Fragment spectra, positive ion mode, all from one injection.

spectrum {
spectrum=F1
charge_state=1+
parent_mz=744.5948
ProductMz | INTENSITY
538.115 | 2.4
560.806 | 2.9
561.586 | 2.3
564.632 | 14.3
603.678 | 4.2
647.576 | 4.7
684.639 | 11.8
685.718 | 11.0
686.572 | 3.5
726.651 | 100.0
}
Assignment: Ion formula probably C42H82NO9+. A better scan would help confirm this. Much of the strong signal is not assigned to this ion. RT = 47.1 min

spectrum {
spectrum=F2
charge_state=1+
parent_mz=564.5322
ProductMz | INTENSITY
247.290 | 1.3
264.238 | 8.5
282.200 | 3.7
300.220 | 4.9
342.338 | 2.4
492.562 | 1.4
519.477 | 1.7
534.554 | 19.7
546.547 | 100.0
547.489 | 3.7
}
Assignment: Reads as inorganic or metal-containing ion. Estimated probability 0.80. RT = 47.3 min

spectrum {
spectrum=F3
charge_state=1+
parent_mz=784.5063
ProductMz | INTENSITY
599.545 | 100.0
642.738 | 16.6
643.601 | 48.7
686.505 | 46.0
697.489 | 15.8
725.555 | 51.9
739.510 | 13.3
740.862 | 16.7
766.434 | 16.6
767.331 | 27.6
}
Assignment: The ion is C42H75NO10P+. A better scan would help confirm this. RT = 46.5 min

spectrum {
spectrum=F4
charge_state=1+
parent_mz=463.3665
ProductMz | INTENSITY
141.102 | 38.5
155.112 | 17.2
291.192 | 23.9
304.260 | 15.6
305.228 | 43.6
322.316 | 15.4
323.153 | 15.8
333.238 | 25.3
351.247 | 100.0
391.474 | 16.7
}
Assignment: By mass alone: 141.102 C7H13N2O+. RT = 47.4 min

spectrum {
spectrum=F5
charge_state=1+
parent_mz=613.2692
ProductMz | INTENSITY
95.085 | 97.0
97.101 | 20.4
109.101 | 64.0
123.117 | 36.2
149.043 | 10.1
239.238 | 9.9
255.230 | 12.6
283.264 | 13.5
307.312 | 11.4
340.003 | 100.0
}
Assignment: By mass alone: 123.117 C9H15+, 109.101 C8H13+, 97.101 C7H13+, 95.085 C7H11+. RT = 46.6 min

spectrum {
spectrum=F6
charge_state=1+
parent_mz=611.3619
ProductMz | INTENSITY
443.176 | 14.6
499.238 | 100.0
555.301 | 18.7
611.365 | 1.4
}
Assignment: Ion formula probably C40H52O3P+. Estimated probability 0.66. RT = 47.3 min.
Possible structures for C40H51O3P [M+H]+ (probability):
- CC(C)(C)c1ccc(OP(Oc2ccc(-c3ccccc3)cc2)Oc2ccc(C(C)(C)C)cc2C(C)(C)C)c(C(C)(C)C)c1 (in silico) 0.10
- not listed 0.90
Assigned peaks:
- 443.176: C28H28O3P+ (C12H24 lost)
- 499.238: C32H36O3P+ (C8H16 lost)
- 555.301: C36H44O3P+ (C4H8 lost)
- 611.365: C40H52O3P+ (precursor)

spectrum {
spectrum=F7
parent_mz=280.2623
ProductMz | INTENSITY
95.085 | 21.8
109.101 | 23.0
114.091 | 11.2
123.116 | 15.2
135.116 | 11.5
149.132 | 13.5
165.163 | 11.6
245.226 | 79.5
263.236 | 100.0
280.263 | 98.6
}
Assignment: Likely the lipid FA 18:2 amide (C18H33NO, [M+H]+). Estimated probability 0.85. RT = 47.0 min.
Assigned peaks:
- 95.085: C7H11+ (C11H23NO lost)
- 109.101: C8H13+ (C10H21NO lost)
- 114.091: C6H12NO+ (C12H22 lost)
- 123.116: C9H15+ (C9H19NO lost)
- 135.116: C10H15+ (C8H19NO lost)
- 149.132: C11H17+ (C7H17NO lost)
- 165.163: C12H21+ (C6H13NO lost)
- 245.226: C18H29+ (H2O + NH3 lost)
- 263.236: C18H31O+ (NH3 lost)
- 280.263: C18H34NO+ (precursor)

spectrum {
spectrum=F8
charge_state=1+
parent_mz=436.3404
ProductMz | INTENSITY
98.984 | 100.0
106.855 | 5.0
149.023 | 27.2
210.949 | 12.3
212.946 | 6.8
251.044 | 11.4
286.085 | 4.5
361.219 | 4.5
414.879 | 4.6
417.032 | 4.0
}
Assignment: Ion formula probably C26H46NO4+. Much of the strong signal is not assigned to this ion. RT = 46.8 min

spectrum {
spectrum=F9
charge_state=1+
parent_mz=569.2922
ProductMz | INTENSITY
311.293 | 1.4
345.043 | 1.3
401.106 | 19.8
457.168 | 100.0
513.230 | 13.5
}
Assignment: Ranked ion formulas (unconfirmed): C29H45O11+ (score 0.63, explains 94%). Top candidate: [M+H]+ of C29H44O11. If C29H45O11+: main product ions: 513.230 C25H37O11+, 457.168 C21H29O11+, 401.106 C17H21O11+. Precursor loses C4H8 to 513.230. RT = 47.0 min

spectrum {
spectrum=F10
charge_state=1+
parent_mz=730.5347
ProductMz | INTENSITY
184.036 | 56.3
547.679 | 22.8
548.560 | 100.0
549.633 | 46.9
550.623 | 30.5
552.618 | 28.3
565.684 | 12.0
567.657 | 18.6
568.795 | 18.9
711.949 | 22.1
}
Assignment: Ion formula probably C40H77NO8P+. RT = 47.3 min

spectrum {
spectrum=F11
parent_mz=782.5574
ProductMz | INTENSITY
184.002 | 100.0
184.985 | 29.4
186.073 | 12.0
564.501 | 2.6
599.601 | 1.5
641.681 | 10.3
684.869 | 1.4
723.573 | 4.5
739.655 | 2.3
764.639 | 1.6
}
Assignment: Ion formula probably C44H79NO8P+. The selected precursor is its M+2 isotope peak. Estimated probability 0.50. RT = 47.4 min

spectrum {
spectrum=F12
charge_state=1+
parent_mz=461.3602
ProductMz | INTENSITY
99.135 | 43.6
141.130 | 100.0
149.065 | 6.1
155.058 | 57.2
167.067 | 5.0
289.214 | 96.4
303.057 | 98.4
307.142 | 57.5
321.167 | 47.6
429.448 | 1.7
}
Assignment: Ion formula probably C29H49O4+. This ion alone may not settle the call. Much of the strong signal is not assigned to this ion. RT = 47.2 min

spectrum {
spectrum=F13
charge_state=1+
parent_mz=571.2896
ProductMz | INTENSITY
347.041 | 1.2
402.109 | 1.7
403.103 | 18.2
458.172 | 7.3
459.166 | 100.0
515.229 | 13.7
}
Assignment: [M+Na]+ of C27H50O7P2; best candidate, uncertain: Belfosdil, CCCCOP(=O)(CC(CCOc1ccccc1)CP(=O)(OCCCC)OCCCC)OCCCC. Estimated probability 0.57. RT = 47.2 min.
Possible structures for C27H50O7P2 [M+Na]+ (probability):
- Belfosdil, CCCCOP(=O)(CC(CCOc1ccccc1)CP(=O)(OCCCC)OCCCC)OCCCC 0.57
- not listed 0.43
Assigned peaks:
- 403.103: C15H26NaO7P2+ (C12H24 lost)
- 459.166: C19H34NaO7P2+ (C8H16 lost)
- 515.229: C23H42NaO7P2+ (C4H8 lost)

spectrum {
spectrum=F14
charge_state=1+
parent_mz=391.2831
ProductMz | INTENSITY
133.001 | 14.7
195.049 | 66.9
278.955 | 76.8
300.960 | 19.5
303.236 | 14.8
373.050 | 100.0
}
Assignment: Ion formula probably C24H39O4+. A better scan would help confirm this. RT = 46.6 min

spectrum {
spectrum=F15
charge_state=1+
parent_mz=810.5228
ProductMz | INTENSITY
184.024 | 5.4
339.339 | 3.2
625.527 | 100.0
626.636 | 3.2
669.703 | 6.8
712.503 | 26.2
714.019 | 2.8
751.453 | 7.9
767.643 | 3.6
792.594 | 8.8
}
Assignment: Likely the lipid PS 38:5 (C44H76NO10P, [M+H]+). Estimated probability 0.74. RT = 47.3 min.
Assigned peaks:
- 184.024: C7H6NO5+
- 712.503: C43H71NO5P+ (CH6O5 lost)
- 751.453: C41H68O10P+ (C3H9N lost)

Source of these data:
Source: Mus musculus
Acquired on: LTQ Orbitrap Velos
Treatment: wild-type West Nile virus
Extract: MPLEx chloroform/methanol, lipid phase
Method: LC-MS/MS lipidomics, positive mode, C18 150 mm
Material: brain cortex
Time: 1 days
Strain: C57BL/6J
Dataset: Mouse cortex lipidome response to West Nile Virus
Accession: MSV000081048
